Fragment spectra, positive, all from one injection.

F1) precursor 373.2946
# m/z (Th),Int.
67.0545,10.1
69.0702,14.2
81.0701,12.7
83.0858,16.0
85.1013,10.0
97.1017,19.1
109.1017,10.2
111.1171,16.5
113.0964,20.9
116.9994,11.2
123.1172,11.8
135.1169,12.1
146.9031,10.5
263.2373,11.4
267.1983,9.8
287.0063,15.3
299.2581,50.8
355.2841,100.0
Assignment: Tentatively the lipid MG 18:1;O (C21H40O5, [M+H]+). Elutes at 1312 s.
Peak formulas, by exact mass: m/z 67.0545 C5H7+; m/z 69.0702 C5H9+; m/z 81.0701 C6H9+; m/z 83.0858 C6H11+; m/z 85.1013 C6H13+; m/z 97.1017 C7H13+; m/z 109.1017 C8H13+; m/z 111.1171 C8H15+; m/z 113.0964 C7H13O+; m/z 123.1172 C9H15+; m/z 135.1169 C10H15+; m/z 263.2373 C18H31O+ (C3H10O4 lost); m/z 299.2581 C18H35O3+ (C3H6O2 lost); m/z 355.2841 C21H39O4+ (H2O lost)

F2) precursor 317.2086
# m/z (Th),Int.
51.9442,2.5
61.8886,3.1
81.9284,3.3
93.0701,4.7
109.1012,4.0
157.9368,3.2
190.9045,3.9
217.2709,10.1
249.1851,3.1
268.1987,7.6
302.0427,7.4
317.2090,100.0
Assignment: Composition C18H30NaO3+; not identified further. Another ion of the same compound would help confirm this. Elutes at 1314 s.

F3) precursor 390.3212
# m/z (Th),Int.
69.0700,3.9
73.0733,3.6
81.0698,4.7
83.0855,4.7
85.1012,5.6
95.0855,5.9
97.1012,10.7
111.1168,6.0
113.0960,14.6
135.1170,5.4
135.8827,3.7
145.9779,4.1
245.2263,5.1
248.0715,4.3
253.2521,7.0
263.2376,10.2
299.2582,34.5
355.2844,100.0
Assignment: Tentatively the lipid MG 18:1;O (C21H40O5, [M+NH4]+). Elutes at 1311 s.
Peak formulas, by exact mass: m/z 81.0698 C6H9+; m/z 83.0855 C6H11+; m/z 85.1012 C6H13+; m/z 95.0855 C7H11+; m/z 97.1012 C7H13+; m/z 111.1168 C8H15+; m/z 113.0960 C7H13O+; m/z 135.1170 C10H15+; m/z 245.2263 C18H29+ (C3H15NO5 lost); m/z 253.2521 C17H33O+ (C4H11NO4 lost); m/z 263.2376 C18H31O+ (C3H13NO4 lost); m/z 299.2582 C18H35O3+ (C3H9NO2 lost); m/z 355.2844 C21H39O4+ (H2O + NH3 lost)

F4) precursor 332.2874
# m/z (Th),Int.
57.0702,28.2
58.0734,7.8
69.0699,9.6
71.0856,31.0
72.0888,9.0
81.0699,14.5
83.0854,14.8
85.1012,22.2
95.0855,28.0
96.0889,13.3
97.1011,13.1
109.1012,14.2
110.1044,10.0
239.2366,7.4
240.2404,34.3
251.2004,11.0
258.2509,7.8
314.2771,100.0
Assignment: Ion formula probably C19H39O4+. The selected precursor is its M+1 isotope peak. Elutes at 1324 s.

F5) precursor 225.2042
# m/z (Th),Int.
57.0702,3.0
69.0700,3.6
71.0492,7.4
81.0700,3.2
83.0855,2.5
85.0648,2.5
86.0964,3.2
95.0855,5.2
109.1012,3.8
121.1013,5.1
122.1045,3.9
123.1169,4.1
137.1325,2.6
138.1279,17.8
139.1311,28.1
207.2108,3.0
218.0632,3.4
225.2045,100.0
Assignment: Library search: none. Formula: undetermined. Low-mass fragments fit 86.0964 C5H12N+. Elutes at 1266 s.

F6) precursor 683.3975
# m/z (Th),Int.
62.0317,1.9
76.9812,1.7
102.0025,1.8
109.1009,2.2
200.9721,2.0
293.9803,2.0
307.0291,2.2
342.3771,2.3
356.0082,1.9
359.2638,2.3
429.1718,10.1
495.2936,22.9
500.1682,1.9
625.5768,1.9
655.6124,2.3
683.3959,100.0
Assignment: Likely formula C34H60O12 ([M+Na]+, ion C34H60NaO12+). Another ion of the same compound would help confirm this. Elutes at 1343 s.
Peak formulas, by exact mass: m/z 109.1009 C8H13+; m/z 307.0291 C10H11O11+; m/z 495.2936 C25H44NaO8+ (C9H16O4 lost); m/z 683.3959 C34H60NaO12+ precursor

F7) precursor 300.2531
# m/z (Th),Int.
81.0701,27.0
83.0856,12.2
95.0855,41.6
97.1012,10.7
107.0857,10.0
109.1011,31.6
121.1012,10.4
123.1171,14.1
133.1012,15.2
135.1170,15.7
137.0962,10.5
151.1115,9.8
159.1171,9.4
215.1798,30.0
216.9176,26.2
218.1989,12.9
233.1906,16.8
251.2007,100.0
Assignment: Tentatively the lipid FA 16:2;O methyl ester (C17H30O3, [M+NH4]+). Elutes at 1353 s.
Peak formulas, by exact mass: m/z 81.0701 C6H9+; m/z 83.0856 C6H11+; m/z 95.0855 C7H11+; m/z 97.1012 C7H13+; m/z 107.0857 C8H11+ (C9H23NO3 lost); m/z 109.1011 C8H13+ (C9H21NO3 lost); m/z 123.1171 C9H15+ (C8H19NO3 lost); m/z 133.1012 C10H13+ (C7H21NO3 lost); m/z 135.1170 C10H15+ (C7H19NO3 lost); m/z 137.0962 C9H13O+ (C8H21NO2 lost); m/z 151.1115 C10H15O+ (C7H19NO2 lost); m/z 159.1171 C12H15+ (C5H19NO3 lost); m/z 215.1798 C16H23+ (CH11NO3 lost); m/z 233.1906 C16H25O+ (CH9NO2 lost); m/z 251.2007 C16H27O2+ (CH7NO lost)

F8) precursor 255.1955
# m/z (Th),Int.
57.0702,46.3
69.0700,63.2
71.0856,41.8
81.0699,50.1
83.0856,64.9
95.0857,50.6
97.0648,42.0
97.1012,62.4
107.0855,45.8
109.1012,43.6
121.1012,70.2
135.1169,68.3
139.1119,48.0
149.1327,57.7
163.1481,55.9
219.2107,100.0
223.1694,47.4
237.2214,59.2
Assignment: Composition C15H27O3+; not identified further. Elutes at 1276 s.
Peak formulas, by exact mass: m/z 57.0702 C4H9+ (C11H18O3 lost); m/z 69.0700 C5H9+ (C10H18O3 lost); m/z 71.0856 C5H11+ (C10H16O3 lost); m/z 81.0699 C6H9+ (C9H18O3 lost); m/z 83.0856 C6H11+ (C9H16O3 lost); m/z 95.0857 C7H11+ (C8H16O3 lost); m/z 97.0648 C6H9O+ (C9H18O2 lost); m/z 97.1012 C7H13+ (C8H14O3 lost); m/z 107.0855 C8H11+ (C7H16O3 lost); m/z 109.1012 C8H13+ (C7H14O3 lost); m/z 135.1169 C10H15+ (C5H12O3 lost); m/z 139.1119 C9H15O+ (C6H12O2 lost); m/z 149.1327 C11H17+ (C4H10O3 lost); m/z 163.1481 C12H19+ (C3H8O3 lost); m/z 223.1694 C14H23O2+ (CH4O lost)

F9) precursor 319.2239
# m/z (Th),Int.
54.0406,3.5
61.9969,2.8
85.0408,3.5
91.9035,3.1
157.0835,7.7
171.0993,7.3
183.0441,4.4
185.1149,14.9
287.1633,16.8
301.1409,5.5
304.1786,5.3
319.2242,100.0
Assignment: Ion formula probably C18H32NaO3+. Another ion of the same compound would help confirm this. Elutes at 1333 s.

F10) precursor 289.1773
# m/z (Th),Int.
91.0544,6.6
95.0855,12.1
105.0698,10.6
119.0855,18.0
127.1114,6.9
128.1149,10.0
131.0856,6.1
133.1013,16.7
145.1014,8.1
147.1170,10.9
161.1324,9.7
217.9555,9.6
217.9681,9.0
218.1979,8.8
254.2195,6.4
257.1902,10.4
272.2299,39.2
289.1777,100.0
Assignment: Composition C16H26NaO3+; not identified further. Another ion of the same compound would help confirm this. Elutes at 1290 s.
Peak formulas, by exact mass: m/z 91.0544 C7H7+ (C9H19NaO3 lost); m/z 95.0855 C7H11+ (C9H15NaO3 lost); m/z 105.0698 C8H9+ (C8H17NaO3 lost); m/z 119.0855 C9H11+ (C7H15NaO3 lost); m/z 127.1114 C8H15O+ (C8H11NaO2 lost); m/z 131.0856 C10H11+ (C6H15NaO3 lost); m/z 133.1013 C10H13+ (C6H13NaO3 lost); m/z 145.1014 C11H13+ (C5H13NaO3 lost); m/z 147.1170 C11H15+ (C5H11NaO3 lost); m/z 161.1324 C12H17+ (C4H9NaO3 lost); m/z 289.1777 C16H26NaO3+ precursor

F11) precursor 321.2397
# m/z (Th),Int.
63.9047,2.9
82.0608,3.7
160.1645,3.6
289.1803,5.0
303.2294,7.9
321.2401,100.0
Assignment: Ion formula probably C18H34NaO3+. Elutes at 1316 s.

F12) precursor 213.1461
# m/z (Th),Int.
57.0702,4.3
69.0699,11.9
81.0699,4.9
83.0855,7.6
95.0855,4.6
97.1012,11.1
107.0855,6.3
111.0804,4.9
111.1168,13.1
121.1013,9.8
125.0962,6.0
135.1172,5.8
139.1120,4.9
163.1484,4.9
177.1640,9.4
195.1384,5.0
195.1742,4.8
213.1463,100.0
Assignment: Likely formula C10H22O3 ([M+Na]+, ion C10H22NaO3+). Another ion of the same compound would help confirm this. Elutes at 1290 s.
Peak formulas, by exact mass: m/z 57.0702 C4H9+ (C6H13NaO3 lost); m/z 69.0699 C5H9+ (C5H13NaO3 lost); m/z 81.0699 C6H9+ (C4H13NaO3 lost); m/z 83.0855 C6H11+ (C4H11NaO3 lost); m/z 95.0855 C7H11+ (C3H11NaO3 lost); m/z 97.1012 C7H13+ (C3H9NaO3 lost); m/z 107.0855 C8H11+ (C2H11NaO3 lost); m/z 111.0804 C7H11O+ (C3H11NaO2 lost); m/z 111.1168 C8H15+ (C2H7NaO3 lost); m/z 125.0962 C8H13O+ (C2H9NaO2 lost); m/z 135.1172 C10H15+ (H7NaO3 lost); m/z 139.1120 C9H15O+ (CH7NaO2 lost); m/z 213.1463 C10H22NaO3+ precursor

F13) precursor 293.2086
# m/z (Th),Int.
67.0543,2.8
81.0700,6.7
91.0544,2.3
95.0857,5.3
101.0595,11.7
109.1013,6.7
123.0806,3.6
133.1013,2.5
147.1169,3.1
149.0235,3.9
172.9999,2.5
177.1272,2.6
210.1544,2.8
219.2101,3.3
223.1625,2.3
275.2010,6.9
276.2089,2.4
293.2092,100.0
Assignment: Likely formula C16H30O3 ([M+Na]+, ion C16H30NaO3+). Another ion of the same compound would help confirm this. Elutes at 1301 s.
Peak formulas, by exact mass: m/z 67.0543 C5H7+; m/z 81.0700 C6H9+; m/z 91.0544 C7H7+; m/z 95.0857 C7H11+ (C9H19NaO3 lost); m/z 101.0595 C5H9O2+ (C11H21NaO lost); m/z 109.1013 C8H13+ (C8H17NaO3 lost); m/z 123.0806 C8H11O+ (C8H19NaO2 lost); m/z 133.1013 C10H13+ (C6H17NaO3 lost); m/z 147.1169 C11H15+ (C5H15NaO3 lost); m/z 219.2101 C16H27+ (H3NaO3 lost); m/z 293.2092 C16H30NaO3+ precursor

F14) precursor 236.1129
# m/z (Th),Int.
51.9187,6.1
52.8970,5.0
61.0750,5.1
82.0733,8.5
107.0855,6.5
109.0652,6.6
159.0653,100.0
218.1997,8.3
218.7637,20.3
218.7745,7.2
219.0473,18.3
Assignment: [M+NH4]+ of C9H14O6; best candidate, uncertain: triacetin, CC(=O)OCC(COC(C)=O)OC(C)=O. Elutes at 1292 s.
Structure candidates for C9H14O6 [M+NH4]+, most likely first: 0.52 triacetin, CC(=O)OCC(COC(C)=O)OC(C)=O; 0.48 none of these
Peak formulas, by exact mass: m/z 107.0855 C8H11+ (CH7NO6 lost); m/z 109.0652 C7H9O+ (C2H9NO5 lost); m/z 159.0653 C7H11O4+ (C2H7NO2 lost)

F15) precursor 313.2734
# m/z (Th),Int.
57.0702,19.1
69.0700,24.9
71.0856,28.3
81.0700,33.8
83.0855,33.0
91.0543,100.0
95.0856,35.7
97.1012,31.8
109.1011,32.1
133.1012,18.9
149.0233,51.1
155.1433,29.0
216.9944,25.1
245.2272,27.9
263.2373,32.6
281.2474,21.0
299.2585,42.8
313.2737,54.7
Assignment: Likely formula C19H36O3 ([M+H]+, ion C19H37O3+). Elutes at 1355 s.
Peak formulas, by exact mass: m/z 57.0702 C4H9+; m/z 69.0700 C5H9+; m/z 71.0856 C5H11+; m/z 81.0700 C6H9+; m/z 83.0855 C6H11+; m/z 91.0543 C7H7+; m/z 95.0856 C7H11+; m/z 97.1012 C7H13+; m/z 109.1011 C8H13+; m/z 133.1012 C10H13+ (C9H24O3 lost); m/z 155.1433 C10H19O+ (C9H18O2 lost); m/z 245.2272 C18H29+ (CH8O3 lost); m/z 263.2373 C18H31O+ (CH6O2 lost); m/z 281.2474 C18H33O2+ (CH4O lost); m/z 299.2585 C18H35O3+ (CH2 lost); m/z 313.2737 C19H37O3+ precursor

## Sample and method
Source given for the study: environmental samples
Study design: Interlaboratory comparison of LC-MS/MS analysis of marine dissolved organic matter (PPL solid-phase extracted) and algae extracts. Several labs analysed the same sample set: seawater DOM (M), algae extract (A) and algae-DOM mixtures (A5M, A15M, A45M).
Extract: PPL solid-phase extraction
Material: algae extract
Method: laboratory 24
Dataset: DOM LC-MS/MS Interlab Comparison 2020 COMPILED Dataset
